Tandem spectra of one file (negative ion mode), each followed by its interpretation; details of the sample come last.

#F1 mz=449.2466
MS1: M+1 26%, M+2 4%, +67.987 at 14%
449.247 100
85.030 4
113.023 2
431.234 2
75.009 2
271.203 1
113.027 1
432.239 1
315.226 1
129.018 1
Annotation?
Precursor loses H2O to 431.234. No confident formula. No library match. Observed at 501 s. Energy setting: 15.

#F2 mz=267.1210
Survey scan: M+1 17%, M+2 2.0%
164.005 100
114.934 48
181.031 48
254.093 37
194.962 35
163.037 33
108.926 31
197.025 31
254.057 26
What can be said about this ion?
Composition C14H19O5-; not identified further. This scan alone may not settle the call. Much of the strong signal is not assigned to this ion. Observed at 467 s. Energy setting: 15.

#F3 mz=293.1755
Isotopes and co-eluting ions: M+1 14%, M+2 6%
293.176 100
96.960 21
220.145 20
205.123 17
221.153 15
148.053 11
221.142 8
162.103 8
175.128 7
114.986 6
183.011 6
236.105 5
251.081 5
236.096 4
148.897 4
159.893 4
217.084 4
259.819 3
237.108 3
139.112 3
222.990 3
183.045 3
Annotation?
Likely formula C17H26O4 ([M-H]-, ion C17H25O4-). Observed at 460 s. Energy setting: 15.

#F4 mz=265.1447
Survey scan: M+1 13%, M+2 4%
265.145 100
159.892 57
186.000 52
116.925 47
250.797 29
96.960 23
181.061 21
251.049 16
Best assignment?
Best ion formula, uncertain: C15H21O4-. This scan alone may not settle the call. Much of the strong signal is not assigned to this ion. Observed at 482 s. Energy setting: 15.

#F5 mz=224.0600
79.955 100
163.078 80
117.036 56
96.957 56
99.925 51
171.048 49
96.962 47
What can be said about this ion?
Best ion formula, uncertain: C7H14NO5S-. This scan alone may not settle the call. Much of the strong signal is not assigned to this ion. The spectrum may be mixed. Observed at 476 s. Energy setting: 15.

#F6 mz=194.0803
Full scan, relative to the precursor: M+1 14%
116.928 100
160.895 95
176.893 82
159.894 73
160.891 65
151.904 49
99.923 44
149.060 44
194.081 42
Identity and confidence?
Composition C10H12NO3-; not identified further. This scan alone may not settle the call. Much of the strong signal is not assigned to this ion. Observed at 479 s. Energy setting: 15.

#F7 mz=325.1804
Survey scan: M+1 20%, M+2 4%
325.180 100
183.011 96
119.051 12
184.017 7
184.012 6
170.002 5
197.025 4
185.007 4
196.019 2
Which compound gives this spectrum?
Reads as iron adduct ion (FeC12H33N2O4-). (p = 0.54). Observed at 461 s. Energy setting: 15.

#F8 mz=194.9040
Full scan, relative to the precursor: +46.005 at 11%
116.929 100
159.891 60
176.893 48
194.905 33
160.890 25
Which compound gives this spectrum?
Likely inorganic or metal-containing ion. (p = 0.80). Observed at 483 s. Energy setting: 15.

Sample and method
MS platform: Waters SYNAPT G2-S
